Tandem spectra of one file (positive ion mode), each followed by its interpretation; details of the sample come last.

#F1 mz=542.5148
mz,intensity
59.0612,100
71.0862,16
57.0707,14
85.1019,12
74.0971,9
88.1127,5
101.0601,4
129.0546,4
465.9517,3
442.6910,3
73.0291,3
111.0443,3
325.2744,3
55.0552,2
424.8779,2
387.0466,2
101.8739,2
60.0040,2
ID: By mass alone: 88.1127 C5H14N+, 85.1019 C6H13+, 74.0971 C4H12N+, 71.0862 C5H11+, 59.0612 C2H7N2+, 57.0707 C4H9+. Formula: undetermined. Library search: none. RT = 3.0 min

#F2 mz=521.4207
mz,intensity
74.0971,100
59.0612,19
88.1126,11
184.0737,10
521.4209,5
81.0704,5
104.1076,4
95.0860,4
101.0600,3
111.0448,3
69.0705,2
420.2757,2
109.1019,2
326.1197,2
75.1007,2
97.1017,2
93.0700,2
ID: By mass alone: 88.1126 C5H14N+, 74.0971 C4H12N+, 59.0612 C2H7N2+. Formula: undetermined. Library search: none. RT = 3.0 min

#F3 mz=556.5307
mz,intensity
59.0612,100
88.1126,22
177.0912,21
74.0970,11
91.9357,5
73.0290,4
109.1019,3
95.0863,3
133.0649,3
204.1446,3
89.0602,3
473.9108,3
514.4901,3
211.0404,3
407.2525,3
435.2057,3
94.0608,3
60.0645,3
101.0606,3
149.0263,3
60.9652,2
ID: By mass alone: 88.1126 C5H14N+, 74.0970 C4H12N+, 59.0612 C2H7N2+. Formula: undetermined. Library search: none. RT = 3.0 min

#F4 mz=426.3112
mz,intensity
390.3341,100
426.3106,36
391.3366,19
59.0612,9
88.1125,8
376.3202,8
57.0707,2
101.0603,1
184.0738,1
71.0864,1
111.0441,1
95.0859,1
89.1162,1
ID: By mass alone: 88.1125 C5H14N+, 59.0612 C2H7N2+. Formula: undetermined. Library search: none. RT = 3.1 min

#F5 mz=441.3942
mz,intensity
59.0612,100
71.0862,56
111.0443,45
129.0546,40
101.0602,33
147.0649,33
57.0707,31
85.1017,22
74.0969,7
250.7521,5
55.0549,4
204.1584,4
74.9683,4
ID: Ion C27H53O4+, likely [M+H]+ of C27H52O4; structure open. Class: Fatty Acyls. RT = 3.2 min.
Chance of each structure for C27H52O4 [M+H]+: CCCCCCCCCCCCCOC(=O)CCCCC(=O)OCCCCCCCC (in silico): 14% | other: 86%
Peak formulas, by exact mass: 55.0549 = C4H7+ | 57.0707 = C4H9+ | 71.0862 = C5H11+ | 85.1017 = C6H13+ | 101.0602 = C5H9O2+ | 111.0443 = C6H7O2+ | 129.0546 = C6H9O3+ | 147.0649 = C6H11O4+

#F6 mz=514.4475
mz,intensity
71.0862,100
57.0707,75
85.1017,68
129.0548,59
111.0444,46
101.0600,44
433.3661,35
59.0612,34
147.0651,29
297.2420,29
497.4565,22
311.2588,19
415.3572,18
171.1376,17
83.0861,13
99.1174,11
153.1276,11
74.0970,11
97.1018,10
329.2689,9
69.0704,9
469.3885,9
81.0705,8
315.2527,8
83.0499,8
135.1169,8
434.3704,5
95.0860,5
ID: Tentative formulas, best first: C30H60NO5+ (score 0.67, explains 90%). Under C30H60NO5+: fragments: 469.3885 C28H53O5+, 433.3661 C28H49O3+, 415.3572 C28H47O2+, 329.2689 C19H37O4+, 315.2527 C18H35O4+, 311.2588 C19H35O3+, 297.2420 C18H33O3+, 171.1376 C10H19O2+, 153.1276 C10H17O+, 147.0651 C6H11O4+, 135.1169 C10H15+, 129.0548 C6H9O3+, 111.0444 C6H7O2+, 101.0600 C5H9O2+, 99.1174 C7H15+, 97.1018 C7H13+, 95.0860 C7H11+, 85.1017 C6H13+, 83.0861 C6H11+, 83.0499 C5H7O+, 81.0705 C6H9+, 71.0862 C5H11+, 69.0704 C5H9+, 57.0707 C4H9+. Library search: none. RT = 3.3 min

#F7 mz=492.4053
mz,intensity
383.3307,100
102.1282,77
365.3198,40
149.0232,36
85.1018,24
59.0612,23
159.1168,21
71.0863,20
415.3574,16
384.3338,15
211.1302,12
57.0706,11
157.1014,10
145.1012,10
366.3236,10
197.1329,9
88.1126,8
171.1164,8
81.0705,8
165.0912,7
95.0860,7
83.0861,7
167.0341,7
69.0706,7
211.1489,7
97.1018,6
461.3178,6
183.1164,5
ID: Best ion formula, uncertain: C30H54NO4+. RT = 3.3 min.
Peak formulas, by exact mass: 57.0706 = C4H9+ | 69.0706 = C5H9+ | 71.0863 = C5H11+ | 81.0705 = C6H9+ | 83.0861 = C6H11+ | 85.1018 = C6H13+ | 95.0860 = C7H11+ | 97.1018 = C7H13+ | 145.1012 = C11H13+ | 149.0232 = C8H5O3+ | 157.1014 = C12H13+ | 159.1168 = C12H15+ | 165.0912 = C10H13O2+ | 167.0341 = C8H7O4+ | 171.1164 = C13H15+ | 183.1164 = C14H15+ | 197.1329 = C15H17+ | 211.1489 = C16H19+ | 365.3198 = C27H41+ | 383.3307 = C27H43O+ | 415.3574 = C28H47O2+ (loss of C2H7NO2)

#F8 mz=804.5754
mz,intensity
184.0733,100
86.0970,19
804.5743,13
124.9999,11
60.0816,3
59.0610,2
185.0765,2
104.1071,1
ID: Best ion formula, uncertain: C43H83NO10P+. RT = 3.4 min.
Peak formulas, by exact mass: 86.0970 = C5H12N+ | 124.9999 = C2H6O4P+ | 184.0733 = C5H15NO4P+ | 804.5743 = C43H83NO10P+ (precursor)

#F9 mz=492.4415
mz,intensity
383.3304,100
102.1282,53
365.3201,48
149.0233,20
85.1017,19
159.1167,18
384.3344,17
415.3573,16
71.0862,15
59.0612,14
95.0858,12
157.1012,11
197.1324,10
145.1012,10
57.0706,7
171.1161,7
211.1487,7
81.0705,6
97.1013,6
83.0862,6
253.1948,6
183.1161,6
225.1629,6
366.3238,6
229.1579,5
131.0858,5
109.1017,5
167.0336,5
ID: By mass alone: 157.1012 C12H13+, 145.1012 C11H13+, 131.0858 C10H11+, 109.1017 C8H13+, 102.1282 C6H16N+, 97.1013 C7H13+, 95.0858 C7H11+, 85.1017 C6H13+, 83.0862 C6H11+, 81.0705 C6H9+, 71.0862 C5H11+, 59.0612 C2H7N2+, 57.0706 C4H9+. Tentative formulas, best first: C31H58NO3+ (score 0.49, explains 69%). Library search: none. RT = 3.4 min

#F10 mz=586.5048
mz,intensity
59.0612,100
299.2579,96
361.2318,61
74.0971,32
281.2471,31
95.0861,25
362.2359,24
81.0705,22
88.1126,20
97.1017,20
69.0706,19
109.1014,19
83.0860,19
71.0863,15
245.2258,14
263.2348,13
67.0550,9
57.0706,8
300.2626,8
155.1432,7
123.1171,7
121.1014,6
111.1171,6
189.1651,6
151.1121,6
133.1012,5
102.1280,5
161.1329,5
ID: By mass alone: 161.1329 C12H17+, 133.1012 C10H13+, 123.1171 C9H15+, 121.1014 C9H13+, 111.1171 C8H15+, 109.1014 C8H13+, 102.1280 C6H16N+, 97.1017 C7H13+, 95.0861 C7H11+, 88.1126 C5H14N+, 83.0860 C6H11+, 81.0705 C6H9+, 74.0971 C4H12N+, 71.0863 C5H11+, 69.0706 C5H9+, 67.0550 C5H7+, 59.0612 C2H7N2+, 57.0706 C4H9+. Formula: undetermined. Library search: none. RT = 3.4 min

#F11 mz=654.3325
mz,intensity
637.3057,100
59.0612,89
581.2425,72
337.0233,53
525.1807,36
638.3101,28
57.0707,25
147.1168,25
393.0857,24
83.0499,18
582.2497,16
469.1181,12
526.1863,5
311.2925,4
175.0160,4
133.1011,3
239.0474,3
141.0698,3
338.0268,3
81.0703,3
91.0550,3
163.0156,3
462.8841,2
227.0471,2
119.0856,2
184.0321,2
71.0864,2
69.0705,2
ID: Tentatively CC(C)(C)c1ccc(OP2(=O)OCC3(CO2)COP(=O)(Oc2ccc(C(C)(C)C)cc2C(C)(C)C)OC3)c(C(C)(C)C)c1 (C33H50O8P2, [M+NH4]+). RT = 3.4 min.
Chance of each structure for C33H50O8P2 [M+NH4]+: CC(C)(C)c1ccc(OP2(=O)OCC3(CO2)COP(=O)(Oc2ccc(C(C)(C)C)cc2C(C)(C)C)OC3)c(C(C)(C)C)c1: 57% | other: 43%
Peak formulas, by exact mass: 57.0707 = C4H9+ | 83.0499 = C5H7O+ | 147.1168 = C11H15+ | 393.0857 = C15H23O8P2+ | 469.1181 = C21H27O8P2+ | 525.1807 = C25H35O8P2+ | 581.2425 = C29H43O8P2+ (loss of C4H11N) | 582.2497 = C29H44O8P2+• | 637.3057 = C33H51O8P2+ (loss of NH3)

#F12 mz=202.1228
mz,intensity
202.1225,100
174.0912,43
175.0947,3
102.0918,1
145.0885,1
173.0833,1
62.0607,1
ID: Tentatively 6-ethoxy-2,4-dimethylquinoline, CCOc1ccc2nc(C)cc(C)c2c1 (C13H15NO, [M+H]+). RT = 3.4 min.
Chance of each structure for C13H15NO [M+H]+: 6-ethoxy-2,4-dimethylquinoline, CCOc1ccc2nc(C)cc(C)c2c1: 66% | other: 34%
Peak formulas, by exact mass: 174.0912 = C11H12NO+ (loss of C2H4) | 202.1225 = C13H16NO+ (precursor)

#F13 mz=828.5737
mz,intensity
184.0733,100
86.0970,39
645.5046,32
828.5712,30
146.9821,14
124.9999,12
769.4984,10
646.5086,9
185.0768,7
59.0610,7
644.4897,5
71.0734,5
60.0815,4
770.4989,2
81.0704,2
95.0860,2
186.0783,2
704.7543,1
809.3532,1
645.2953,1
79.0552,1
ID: Best ion formula, uncertain: C43H84NNaO10P+. Class: Glycerophospholipids. This ion alone may not settle the call. RT = 3.4 min.
Peak formulas, by exact mass: 60.0815 = C3H10N+ | 86.0970 = C5H12N+ | 146.9821 = C2H5NaO4P+ | 769.4984 = C40H75NaO10P+ (loss of C3H9N) | 828.5712 = C43H84NNaO10P+ (precursor)

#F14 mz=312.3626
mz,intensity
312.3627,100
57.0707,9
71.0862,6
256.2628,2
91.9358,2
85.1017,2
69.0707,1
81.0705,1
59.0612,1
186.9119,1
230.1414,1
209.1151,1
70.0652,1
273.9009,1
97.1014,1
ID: Best ion formula, uncertain: C21H46N+. RT = 3.4 min.
Peak formulas, by exact mass: 57.0707 = C4H9+ | 69.0707 = C5H9+ | 71.0862 = C5H11+ | 85.1017 = C6H13+ | 97.1014 = C7H13+ | 312.3627 = C21H46N+ (precursor)

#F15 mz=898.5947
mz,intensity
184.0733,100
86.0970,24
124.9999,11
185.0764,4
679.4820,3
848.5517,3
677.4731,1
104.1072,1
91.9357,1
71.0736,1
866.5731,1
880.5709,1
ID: Likely the lipid PC 44:10;O (C52H84NO9P, [M+H]+). RT = 3.4 min.
Peak formulas, by exact mass: 86.0970 = C5H12N+ | 124.9999 = C2H6O4P+ | 184.0733 = C5H15NO4P+

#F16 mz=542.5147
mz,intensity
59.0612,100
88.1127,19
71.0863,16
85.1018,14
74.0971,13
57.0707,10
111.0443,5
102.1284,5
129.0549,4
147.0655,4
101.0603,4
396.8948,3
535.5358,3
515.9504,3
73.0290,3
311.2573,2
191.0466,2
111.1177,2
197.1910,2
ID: By mass alone: 88.1127 C5H14N+, 85.1018 C6H13+, 74.0971 C4H12N+, 71.0863 C5H11+, 59.0612 C2H7N2+, 57.0707 C4H9+. Formula: undetermined. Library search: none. RT = 3.4 min

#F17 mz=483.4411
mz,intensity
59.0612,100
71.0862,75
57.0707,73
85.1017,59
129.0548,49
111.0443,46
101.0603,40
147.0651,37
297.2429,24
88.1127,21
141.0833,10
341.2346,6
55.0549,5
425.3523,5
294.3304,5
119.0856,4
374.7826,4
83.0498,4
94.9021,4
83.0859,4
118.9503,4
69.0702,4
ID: Ion C30H59O4+, likely [M+H]+ of C30H58O4; structure open. This scan alone may not settle the call. RT = 3.4 min.
Chance of each structure for C30H58O4 [M+H]+: bis(10-methylundecyl) hexanedioate, CC(C)CCCCCCCCCOC(=O)CCCCC(=O)OCCCCCCCCCC(C)C: 21% | didodecyl hexanedioate, CCCCCCCCCCCCOC(=O)CCCCC(=O)OCCCCCCCCCCCC: 8% | bis(2-ethyldecyl) hexanedioate, CCCCCCCCC(CC)COC(=O)CCCCC(=O)OCC(CC)CCCCCCCC: 4% | bis(2-butyloctyl) hexanedioate, CCCCCCC(CCCC)COC(=O)CCCCC(=O)OCC(CCCC)CCCCCC: 4% | other: 63%
Peak formulas, by exact mass: 55.0549 = C4H7+ | 57.0707 = C4H9+ | 71.0862 = C5H11+ | 83.0498 = C5H7O+ | 83.0859 = C6H11+ | 85.1017 = C6H13+ | 101.0603 = C5H9O2+ | 111.0443 = C6H7O2+ | 119.0856 = C9H11+ | 129.0548 = C6H9O3+ | 147.0651 = C6H11O4+ | 297.2429 = C18H33O3+

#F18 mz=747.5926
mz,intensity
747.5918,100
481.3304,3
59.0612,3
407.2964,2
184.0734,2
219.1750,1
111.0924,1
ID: By mass alone: 111.0924 C6H11N2+, 59.0612 C2H7N2+. Formula: undetermined. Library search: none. RT = 3.5 min

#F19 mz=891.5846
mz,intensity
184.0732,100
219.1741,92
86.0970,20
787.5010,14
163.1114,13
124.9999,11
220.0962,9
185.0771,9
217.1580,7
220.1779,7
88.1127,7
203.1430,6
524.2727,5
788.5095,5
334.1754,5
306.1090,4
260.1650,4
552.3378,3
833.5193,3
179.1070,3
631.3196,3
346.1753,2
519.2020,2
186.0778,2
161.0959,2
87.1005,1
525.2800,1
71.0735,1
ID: By mass alone: 88.1127 C5H14N+, 86.0970 C5H12N+. Formula: undetermined. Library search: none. RT = 3.5 min

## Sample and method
Organism or sample type: Homo sapiens
This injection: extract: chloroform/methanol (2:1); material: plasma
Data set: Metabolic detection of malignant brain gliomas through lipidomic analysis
Tags: Malignant brain gliomas, Lipidomics
Accession: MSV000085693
